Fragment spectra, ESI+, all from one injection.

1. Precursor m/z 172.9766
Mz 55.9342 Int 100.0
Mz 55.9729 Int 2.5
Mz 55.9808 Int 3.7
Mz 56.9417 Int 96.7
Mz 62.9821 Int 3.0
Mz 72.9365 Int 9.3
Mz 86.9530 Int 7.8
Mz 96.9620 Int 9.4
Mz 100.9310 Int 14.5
Reads as inorganic or metal-containing ion. (p = 0.80). Eluted at 219 s.

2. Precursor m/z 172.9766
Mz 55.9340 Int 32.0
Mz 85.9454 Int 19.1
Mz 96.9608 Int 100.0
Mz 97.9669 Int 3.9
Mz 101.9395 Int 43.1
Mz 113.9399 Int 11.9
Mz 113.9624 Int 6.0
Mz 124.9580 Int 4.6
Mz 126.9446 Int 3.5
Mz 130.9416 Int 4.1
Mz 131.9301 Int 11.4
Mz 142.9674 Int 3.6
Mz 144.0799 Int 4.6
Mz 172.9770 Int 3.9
Reads as inorganic or metal-containing ion. (p = 0.80). Eluted at 220 s.

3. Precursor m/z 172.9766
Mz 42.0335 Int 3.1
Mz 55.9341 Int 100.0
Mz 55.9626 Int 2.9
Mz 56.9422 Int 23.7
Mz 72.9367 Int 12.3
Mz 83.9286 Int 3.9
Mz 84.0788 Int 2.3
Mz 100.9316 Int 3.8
Reads as inorganic or metal-containing ion. (p = 0.80). Eluted at 220 s.

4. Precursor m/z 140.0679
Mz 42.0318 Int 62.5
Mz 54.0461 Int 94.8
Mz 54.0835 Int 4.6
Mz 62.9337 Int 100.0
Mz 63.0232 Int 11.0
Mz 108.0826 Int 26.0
Best ion formula, uncertain: C5H11NNaO2+. A better scan would help confirm this. Much of the strong signal is not assigned to this ion. Eluted at 221 s.

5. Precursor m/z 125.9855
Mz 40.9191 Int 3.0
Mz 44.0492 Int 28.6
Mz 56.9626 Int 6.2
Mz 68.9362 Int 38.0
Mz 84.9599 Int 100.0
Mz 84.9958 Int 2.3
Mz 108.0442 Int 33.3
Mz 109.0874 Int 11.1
Reads as inorganic or metal-containing ion. A better scan would help confirm this. (p = 0.71). Eluted at 221 s.

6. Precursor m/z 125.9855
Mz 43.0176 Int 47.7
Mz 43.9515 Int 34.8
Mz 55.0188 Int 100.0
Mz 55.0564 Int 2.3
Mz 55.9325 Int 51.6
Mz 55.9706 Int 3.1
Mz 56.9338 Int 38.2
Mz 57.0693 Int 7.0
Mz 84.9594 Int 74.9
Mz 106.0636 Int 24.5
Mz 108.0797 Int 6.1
Reads as inorganic or metal-containing ion. A better scan would help confirm this. (p = 0.70). Eluted at 221 s.

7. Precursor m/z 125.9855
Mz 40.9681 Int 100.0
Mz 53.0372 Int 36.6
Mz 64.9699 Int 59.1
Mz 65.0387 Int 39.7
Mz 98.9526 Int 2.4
Reads as inorganic or metal-containing ion. A better scan would help confirm this. (p = 0.69). Eluted at 221 s.

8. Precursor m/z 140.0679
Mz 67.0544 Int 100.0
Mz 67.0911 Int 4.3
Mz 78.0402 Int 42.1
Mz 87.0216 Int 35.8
Likely formula C5H11NO2 ([M+Na]+, ion C5H11NNaO2+). A better scan would help confirm this. (p = 0.85). Eluted at 223 s.
Candidates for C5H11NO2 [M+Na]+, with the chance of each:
Amyl nitrite, CC(C)CCON=O: 0.29
Isovaline, CCC(C)(N)C(=O)O: 0.05
Norvaline, CCCC(N)C(=O)O: 0.03
something else: 0.63
Peak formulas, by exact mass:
67.0544 = C5H7+ loss of H4NNaO2

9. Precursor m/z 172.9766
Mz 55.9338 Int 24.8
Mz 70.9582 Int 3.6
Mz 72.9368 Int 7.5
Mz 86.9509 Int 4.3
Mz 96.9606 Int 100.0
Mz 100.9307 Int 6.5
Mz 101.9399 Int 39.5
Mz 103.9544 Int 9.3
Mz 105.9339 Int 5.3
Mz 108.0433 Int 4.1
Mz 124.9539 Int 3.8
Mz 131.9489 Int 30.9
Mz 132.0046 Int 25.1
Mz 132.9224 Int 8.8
Reads as inorganic or metal-containing ion. (p = 0.80). Eluted at 223 s.

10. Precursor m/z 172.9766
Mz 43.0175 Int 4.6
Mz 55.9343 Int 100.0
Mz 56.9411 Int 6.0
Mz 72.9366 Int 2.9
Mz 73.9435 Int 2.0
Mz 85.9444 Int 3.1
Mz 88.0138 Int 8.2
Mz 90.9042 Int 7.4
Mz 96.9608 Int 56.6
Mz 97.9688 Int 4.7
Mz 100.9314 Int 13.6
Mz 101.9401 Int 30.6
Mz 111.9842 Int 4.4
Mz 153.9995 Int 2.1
Reads as inorganic or metal-containing ion. (p = 0.80). Eluted at 223 s.

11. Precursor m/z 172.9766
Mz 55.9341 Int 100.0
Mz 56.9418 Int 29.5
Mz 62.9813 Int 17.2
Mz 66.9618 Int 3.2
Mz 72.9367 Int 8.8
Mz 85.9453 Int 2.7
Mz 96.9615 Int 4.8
Reads as inorganic or metal-containing ion. (p = 0.80). Eluted at 223 s.

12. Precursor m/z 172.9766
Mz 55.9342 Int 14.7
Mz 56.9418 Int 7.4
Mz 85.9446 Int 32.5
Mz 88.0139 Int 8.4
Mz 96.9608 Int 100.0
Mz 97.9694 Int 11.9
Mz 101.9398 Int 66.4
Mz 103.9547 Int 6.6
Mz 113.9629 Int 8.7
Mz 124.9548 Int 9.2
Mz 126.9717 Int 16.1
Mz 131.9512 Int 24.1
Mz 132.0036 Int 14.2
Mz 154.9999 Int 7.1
Reads as inorganic or metal-containing ion. (p = 0.80). Eluted at 224 s.

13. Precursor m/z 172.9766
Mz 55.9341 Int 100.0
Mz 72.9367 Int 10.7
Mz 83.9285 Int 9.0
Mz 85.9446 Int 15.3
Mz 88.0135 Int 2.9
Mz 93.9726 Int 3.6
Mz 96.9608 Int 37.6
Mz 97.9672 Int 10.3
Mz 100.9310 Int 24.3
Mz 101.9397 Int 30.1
Reads as inorganic or metal-containing ion. (p = 0.80). Eluted at 224 s.

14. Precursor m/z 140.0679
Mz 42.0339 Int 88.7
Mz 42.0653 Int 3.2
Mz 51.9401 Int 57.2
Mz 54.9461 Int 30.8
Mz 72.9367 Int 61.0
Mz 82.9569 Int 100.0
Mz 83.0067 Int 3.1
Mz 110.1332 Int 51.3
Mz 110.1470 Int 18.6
Best ion formula, uncertain: C5H11NNaO2+. A better scan would help confirm this. Much of the strong signal is not assigned to this ion. Eluted at 224 s.

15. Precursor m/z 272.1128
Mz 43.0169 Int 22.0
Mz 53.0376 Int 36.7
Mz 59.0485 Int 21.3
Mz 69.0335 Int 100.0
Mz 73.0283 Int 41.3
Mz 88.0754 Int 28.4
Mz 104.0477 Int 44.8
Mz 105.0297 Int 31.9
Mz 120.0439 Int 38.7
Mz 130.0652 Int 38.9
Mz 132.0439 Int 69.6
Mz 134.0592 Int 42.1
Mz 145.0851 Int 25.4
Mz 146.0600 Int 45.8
Likely formula C12H17NO6 ([M+H]+, ion C12H18NO6+). A better scan would help confirm this. (p = 0.77). Eluted at 225 s.
Candidates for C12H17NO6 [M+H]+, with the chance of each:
O=C(O)c1ccccc1NCC(O)C(O)C(O)CO: 0.32
something else: 0.68
Peak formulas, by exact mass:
43.0169 = C2H3O+
53.0376 = C4H5+
59.0485 = C3H7O+
69.0335 = C4H5O+
73.0283 = C3H5O2+
88.0754 = C4H10NO+
120.0439 = C7H6NO+
130.0652 = C9H8N+
132.0439 = C8H6NO+
134.0592 = C8H8NO+
145.0851 = C7H13O3+
146.0600 = C9H8NO+

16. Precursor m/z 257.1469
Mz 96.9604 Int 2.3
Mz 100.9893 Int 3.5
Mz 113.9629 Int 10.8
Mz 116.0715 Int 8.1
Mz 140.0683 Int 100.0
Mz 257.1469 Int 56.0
Best ion formula, uncertain: C10H22N2NaO4+. Class: Carboxylic acids and derivatives. (p = 0.74). Eluted at 225 s.
Peak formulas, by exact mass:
140.0683 = C5H11NNaO2+
257.1469 = C10H22N2NaO4+ precursor

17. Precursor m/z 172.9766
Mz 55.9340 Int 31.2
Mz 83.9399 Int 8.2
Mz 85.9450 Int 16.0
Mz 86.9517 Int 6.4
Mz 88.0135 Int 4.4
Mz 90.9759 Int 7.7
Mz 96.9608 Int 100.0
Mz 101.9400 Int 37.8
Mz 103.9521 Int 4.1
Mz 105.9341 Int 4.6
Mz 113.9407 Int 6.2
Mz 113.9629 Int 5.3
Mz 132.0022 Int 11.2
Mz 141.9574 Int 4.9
Reads as inorganic or metal-containing ion. (p = 0.80). Eluted at 226 s.

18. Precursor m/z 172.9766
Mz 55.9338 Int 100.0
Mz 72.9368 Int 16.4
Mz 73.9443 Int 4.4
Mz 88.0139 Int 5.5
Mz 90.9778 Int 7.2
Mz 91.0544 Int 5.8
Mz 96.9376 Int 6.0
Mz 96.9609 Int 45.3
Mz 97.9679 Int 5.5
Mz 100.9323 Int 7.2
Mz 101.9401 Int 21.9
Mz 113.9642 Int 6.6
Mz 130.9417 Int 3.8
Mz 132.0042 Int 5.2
Reads as inorganic or metal-containing ion. (p = 0.80). Eluted at 226 s.

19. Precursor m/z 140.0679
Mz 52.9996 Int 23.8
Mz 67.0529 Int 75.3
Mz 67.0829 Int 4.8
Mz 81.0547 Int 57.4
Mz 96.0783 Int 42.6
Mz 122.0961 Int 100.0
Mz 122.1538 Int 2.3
Best ion formula, uncertain: C5H11NNaO2+. A better scan would help confirm this. Eluted at 226 s.

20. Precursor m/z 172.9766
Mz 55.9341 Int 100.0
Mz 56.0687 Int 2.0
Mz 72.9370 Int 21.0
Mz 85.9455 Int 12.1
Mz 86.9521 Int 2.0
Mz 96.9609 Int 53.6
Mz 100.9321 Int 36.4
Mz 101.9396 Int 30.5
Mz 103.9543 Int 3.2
Reads as inorganic or metal-containing ion. (p = 0.80). Eluted at 227 s.

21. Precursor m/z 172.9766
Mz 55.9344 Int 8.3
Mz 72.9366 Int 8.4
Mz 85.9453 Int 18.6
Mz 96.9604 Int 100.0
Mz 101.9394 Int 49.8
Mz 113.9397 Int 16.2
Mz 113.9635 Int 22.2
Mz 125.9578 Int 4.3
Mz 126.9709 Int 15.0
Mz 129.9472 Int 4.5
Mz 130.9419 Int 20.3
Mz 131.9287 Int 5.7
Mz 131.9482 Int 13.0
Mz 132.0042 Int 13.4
Reads as inorganic or metal-containing ion. (p = 0.80). Eluted at 228 s.

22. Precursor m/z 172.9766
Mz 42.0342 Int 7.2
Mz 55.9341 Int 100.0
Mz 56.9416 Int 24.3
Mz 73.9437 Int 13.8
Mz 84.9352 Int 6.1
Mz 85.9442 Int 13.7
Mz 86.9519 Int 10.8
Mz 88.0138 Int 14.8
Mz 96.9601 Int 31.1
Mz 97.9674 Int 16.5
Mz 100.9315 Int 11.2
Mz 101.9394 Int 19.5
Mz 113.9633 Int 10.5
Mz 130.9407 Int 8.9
Reads as inorganic or metal-containing ion. (p = 0.80). Eluted at 228 s.

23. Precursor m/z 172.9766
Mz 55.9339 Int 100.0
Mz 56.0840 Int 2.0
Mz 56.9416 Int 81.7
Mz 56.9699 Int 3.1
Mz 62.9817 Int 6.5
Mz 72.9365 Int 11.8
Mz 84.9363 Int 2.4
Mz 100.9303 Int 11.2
Reads as inorganic or metal-containing ion. (p = 0.80). Eluted at 228 s.

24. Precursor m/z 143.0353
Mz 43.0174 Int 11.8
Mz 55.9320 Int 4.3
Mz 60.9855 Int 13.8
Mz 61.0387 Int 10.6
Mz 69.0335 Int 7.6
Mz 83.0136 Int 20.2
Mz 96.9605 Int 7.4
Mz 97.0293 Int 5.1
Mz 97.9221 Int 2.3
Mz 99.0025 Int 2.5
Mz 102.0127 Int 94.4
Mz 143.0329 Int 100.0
Neutral losses: C2H4O2 to 83.0136. Small ions: 69.0335 C4H5O+, 43.0174 C2H3O+. Eluted at 229 s.

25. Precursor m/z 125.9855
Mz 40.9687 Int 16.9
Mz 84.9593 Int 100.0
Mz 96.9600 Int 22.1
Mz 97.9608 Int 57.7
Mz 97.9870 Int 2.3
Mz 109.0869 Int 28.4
Reads as inorganic or metal-containing ion. (p = 0.65). Eluted at 229 s.

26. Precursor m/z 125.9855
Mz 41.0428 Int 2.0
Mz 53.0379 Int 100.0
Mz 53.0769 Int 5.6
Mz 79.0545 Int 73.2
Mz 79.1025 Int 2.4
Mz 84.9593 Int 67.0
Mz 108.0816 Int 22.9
Unassigned. Eluted at 229 s.

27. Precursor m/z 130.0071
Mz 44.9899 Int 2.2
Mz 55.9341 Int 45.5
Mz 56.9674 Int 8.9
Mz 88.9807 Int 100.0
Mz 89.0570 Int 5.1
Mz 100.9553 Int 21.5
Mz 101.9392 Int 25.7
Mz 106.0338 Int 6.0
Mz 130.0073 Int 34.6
Reads as inorganic or metal-containing ion. (p = 0.65). Eluted at 230 s.

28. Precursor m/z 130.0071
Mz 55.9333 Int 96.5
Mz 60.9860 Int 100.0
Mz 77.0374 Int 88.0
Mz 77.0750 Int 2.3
Reads as inorganic or metal-containing ion. (p = 0.65). Eluted at 230 s.

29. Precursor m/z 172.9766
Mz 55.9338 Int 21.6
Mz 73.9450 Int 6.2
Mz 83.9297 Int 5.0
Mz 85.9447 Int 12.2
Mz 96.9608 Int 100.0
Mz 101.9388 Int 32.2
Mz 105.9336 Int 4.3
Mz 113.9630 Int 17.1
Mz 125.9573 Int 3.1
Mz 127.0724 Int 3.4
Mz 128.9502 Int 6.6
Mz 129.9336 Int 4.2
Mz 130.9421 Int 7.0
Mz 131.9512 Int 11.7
Reads as inorganic or metal-containing ion. (p = 0.80). Eluted at 230 s.

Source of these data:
Organism or sample type: Aspergillus section Flavi
Acquired on: Agilent Quadrupole Time-of-Flight LC/MS
Study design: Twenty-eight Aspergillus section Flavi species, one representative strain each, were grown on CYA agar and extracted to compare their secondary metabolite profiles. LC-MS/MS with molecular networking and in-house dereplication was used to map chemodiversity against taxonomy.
Medium: Czapek yeast agar (CYA)
Time: 7 days
Extract: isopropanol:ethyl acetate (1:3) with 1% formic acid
Material: agar culture plugs
Dataset: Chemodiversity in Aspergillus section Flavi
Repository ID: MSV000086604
